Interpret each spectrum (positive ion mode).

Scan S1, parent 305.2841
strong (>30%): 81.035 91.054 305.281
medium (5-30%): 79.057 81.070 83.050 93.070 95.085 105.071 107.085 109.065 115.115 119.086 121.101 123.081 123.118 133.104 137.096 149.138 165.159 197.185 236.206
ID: By mass alone: 123.081 C8H11O+, 121.101 C9H13+, 119.086 C9H11+, 109.065 C7H9O+, 107.085 C8H11+, 93.070 C7H9+, 91.054 C7H7+, 81.070 C6H9+. Formula: undetermined. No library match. tR 6.7 min.

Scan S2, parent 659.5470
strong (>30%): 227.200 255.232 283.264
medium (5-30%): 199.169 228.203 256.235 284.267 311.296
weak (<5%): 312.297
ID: [M+H]+ of C38H74O8; probably CCCCCCCCCCCCCCCC(=O)OCCOCCOCCOCCOCCOC(=O)CCCCCCCCCCC or a near isomer. (p = 0.71). tR 9.3 min.
Peaks:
  199.169 C12H23O2+
  227.200 C14H27O2+
  255.232 C16H31O2+
  283.264 C18H35O2+
  311.296 C20H39O2+

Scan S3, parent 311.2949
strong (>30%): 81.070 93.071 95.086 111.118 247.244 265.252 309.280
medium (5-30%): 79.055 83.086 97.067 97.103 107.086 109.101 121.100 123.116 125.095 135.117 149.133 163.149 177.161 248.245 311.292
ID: The ion is C20H39O2+. (p = 1.00). tR 6.6 min.
Peaks:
  79.055 C6H7+
  81.070 C6H9+
  83.086 C6H11+
  93.071 C7H9+
  95.086 C7H11+
  107.086 C8H11+
  109.101 C8H13+
  123.116 C9H15+
  135.117 C10H15+
  149.133 C11H17+
  163.149 C12H19+
  265.252 C18H33O+ (C2H6O lost)
  311.292 precursor

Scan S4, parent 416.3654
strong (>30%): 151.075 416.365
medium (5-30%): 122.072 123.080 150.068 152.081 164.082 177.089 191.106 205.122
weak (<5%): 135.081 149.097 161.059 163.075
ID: By mass alone: 123.080 C8H11O+. Tentative formulas, best first: C24H51NO2P+ (score 0.12, explains 52%). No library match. tR 8.9 min.

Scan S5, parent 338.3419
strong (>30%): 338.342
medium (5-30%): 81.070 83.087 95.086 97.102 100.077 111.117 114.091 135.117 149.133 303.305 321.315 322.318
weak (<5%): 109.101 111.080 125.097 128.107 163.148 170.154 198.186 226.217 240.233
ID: Tentatively the lipid FA 22:1 amide (C22H43NO, [M+H]+). (p = 0.51). tR 7.6 min.
Peaks:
  81.070 C6H9+
  95.086 C7H11+
  97.102 C7H13+
  100.077 C5H10NO+
  109.101 C8H13+
  111.080 C7H11O+
  111.117 C8H15+
  114.091 C6H12NO+
  125.097 C8H13O+
  128.107 C7H14NO+
  135.117 C10H15+
  149.133 C11H17+
  163.148 C12H19+
  170.154 C10H20NO+
  198.186 C12H24NO+
  226.217 C14H28NO+
  240.233 C15H30NO+ (C7H14 lost)
  303.305 C22H39+ (H2O + NH3 lost)
  321.315 C22H41O+ (NH3 lost)
  338.342 precursor

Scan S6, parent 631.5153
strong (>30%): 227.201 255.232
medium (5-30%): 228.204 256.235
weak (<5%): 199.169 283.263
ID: Tentative formulas, best first: C36H71O8+ (score 0.24, explains 63%). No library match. tR 8.8 min.

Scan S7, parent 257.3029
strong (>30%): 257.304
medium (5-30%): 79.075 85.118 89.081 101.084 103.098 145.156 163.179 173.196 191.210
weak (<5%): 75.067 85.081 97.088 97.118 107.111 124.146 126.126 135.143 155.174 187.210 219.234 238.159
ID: Formula: undetermined. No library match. tR 6.7 min.

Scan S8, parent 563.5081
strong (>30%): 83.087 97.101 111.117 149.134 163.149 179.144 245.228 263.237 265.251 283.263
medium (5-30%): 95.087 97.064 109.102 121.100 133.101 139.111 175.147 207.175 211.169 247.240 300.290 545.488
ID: By mass alone: 111.117 C8H15+, 97.101 C7H13+. Formula: undetermined. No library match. tR 9.5 min.

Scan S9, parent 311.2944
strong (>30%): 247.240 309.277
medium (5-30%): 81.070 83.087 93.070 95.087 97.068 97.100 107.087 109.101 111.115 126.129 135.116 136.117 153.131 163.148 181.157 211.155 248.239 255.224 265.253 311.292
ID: The ion is C20H39O2+. tR 6.6 min.

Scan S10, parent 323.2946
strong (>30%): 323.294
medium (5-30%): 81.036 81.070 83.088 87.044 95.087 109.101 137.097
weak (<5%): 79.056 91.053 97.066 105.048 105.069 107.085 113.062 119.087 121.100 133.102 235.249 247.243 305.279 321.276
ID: The ion is C21H39O2+. A better scan would help confirm this. tR 6.1 min.

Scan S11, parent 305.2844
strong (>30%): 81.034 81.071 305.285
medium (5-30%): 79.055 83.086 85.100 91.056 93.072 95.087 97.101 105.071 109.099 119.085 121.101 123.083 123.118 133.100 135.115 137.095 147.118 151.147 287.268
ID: Best ion formula, uncertain: C21H37O+. (p = 0.82). tR 6.7 min.
Peaks:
  79.055 C6H7+
  81.034 C5H5O+
  81.071 C6H9+
  83.086 C6H11+
  97.101 C7H13+
  105.071 C8H9+
  121.101 C9H13+
  133.100 C10H13+
  305.285 precursor

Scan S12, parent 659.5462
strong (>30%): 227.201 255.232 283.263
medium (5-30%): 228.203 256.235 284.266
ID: Best ion formula, uncertain: C38H75O8+. This ion alone may not settle the call. (p = 0.53). tR 9.2 min.
Peaks:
  227.201 C14H27O2+
  255.232 C16H31O2+
  283.263 C18H35O2+

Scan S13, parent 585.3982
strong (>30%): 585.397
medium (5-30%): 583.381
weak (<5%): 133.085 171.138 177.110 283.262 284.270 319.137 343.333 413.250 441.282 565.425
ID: Likely formula C30H58O9 ([M+Na]+, ion C30H58NaO9+). tR 6.6 min.

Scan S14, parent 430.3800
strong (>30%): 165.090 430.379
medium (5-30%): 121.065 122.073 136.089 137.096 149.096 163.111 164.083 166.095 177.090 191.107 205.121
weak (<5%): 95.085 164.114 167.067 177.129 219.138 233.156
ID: By mass alone: 149.096 C10H13O+, 137.096 C9H13O+, 121.065 C8H9O+. Formula: undetermined. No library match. tR 9.2 min.

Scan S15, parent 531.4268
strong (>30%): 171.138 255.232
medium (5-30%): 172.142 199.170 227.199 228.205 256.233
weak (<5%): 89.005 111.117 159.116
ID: Best ion formula, uncertain: C30H59O7+. (p = 0.59). tR 8.0 min.
Chance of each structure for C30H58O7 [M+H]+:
  CCCCCCCCCCCC(=O)OCCOCCOCCOCCOC(=O)CCCCCCCCC (0.48)
  not listed (0.52)
Peaks:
  171.138 C10H19O2+
  199.170 C12H23O2+
  255.232 C16H31O2+

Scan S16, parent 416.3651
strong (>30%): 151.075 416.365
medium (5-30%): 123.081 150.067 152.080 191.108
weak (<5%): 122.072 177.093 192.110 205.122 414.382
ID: By mass alone: 123.081 C8H11O+. Tentative formulas, best first: C24H51NO2P+ (score 0.12, explains 54%). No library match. tR 8.9 min.

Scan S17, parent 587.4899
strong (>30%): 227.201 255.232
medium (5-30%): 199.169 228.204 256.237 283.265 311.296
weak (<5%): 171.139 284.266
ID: Best ion formula, uncertain: C34H67O7+. (p = 0.90). tR 8.9 min.
Peaks:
  199.169 C12H23O2+
  227.201 C14H27O2+
  255.232 C16H31O2+

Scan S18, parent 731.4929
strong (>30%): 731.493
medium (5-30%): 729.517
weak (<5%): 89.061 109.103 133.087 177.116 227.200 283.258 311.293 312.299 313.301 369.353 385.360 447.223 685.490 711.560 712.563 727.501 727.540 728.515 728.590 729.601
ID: Formula: undetermined. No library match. tR 7.3 min.

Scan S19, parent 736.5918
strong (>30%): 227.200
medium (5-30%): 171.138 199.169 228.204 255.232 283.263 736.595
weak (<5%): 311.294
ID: Likely formula C40H78O10 ([M+NH4]+, ion C40H82NO10+). Class: Glycerolipids. A better scan would help confirm this. (p = 0.86). tR 8.1 min.
Chance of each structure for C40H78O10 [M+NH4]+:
  CCCCCCCCCCCCCC(=O)OCCOCCOCCOCCOCCOCCOCCOC(=O)CCCCCCCCCCC (in silico) (0.15)
  not listed (0.85)
Peaks:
  171.138 C10H19O2+
  199.169 C12H23O2+
  227.200 C14H27O2+
  255.232 C16H31O2+
  283.263 C18H35O2+
  311.294 C20H39O2+
  736.595 precursor

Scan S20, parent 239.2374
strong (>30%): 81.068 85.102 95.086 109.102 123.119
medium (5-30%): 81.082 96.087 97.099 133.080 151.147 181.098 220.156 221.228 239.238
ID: Mass differences fit H2O to 221.228. By mass alone: 109.102 C8H13+, 95.086 C7H11+. Formula: undetermined. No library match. tR 6.7 min.

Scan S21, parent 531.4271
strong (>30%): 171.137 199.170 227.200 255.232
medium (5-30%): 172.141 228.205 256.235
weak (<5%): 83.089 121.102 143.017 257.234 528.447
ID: Best ion formula, uncertain: C30H59O7+. (p = 0.59). tR 8.0 min.
Chance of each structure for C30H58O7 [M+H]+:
  CCCCCCCCCCCC(=O)OCCOCCOCCOCCOC(=O)CCCCCCCCC (0.48)
  not listed (0.52)
Peaks:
  121.102 C9H13+
  171.137 C10H19O2+
  199.170 C12H23O2+
  227.200 C14H27O2+
  255.232 C16H31O2+

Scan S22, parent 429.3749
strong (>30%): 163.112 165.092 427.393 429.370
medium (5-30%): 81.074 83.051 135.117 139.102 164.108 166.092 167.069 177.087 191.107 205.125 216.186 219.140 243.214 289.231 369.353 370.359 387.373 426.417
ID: Mass differences fit C2H4O2 to 369.353. By mass alone: 163.112 C11H15O+, 135.117 C10H15+. Formula: undetermined. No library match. tR 9.1 min.

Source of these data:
Organism: Homo sapiens
MS platform: maXis
Method: maXis QTOF LC-MS
Title: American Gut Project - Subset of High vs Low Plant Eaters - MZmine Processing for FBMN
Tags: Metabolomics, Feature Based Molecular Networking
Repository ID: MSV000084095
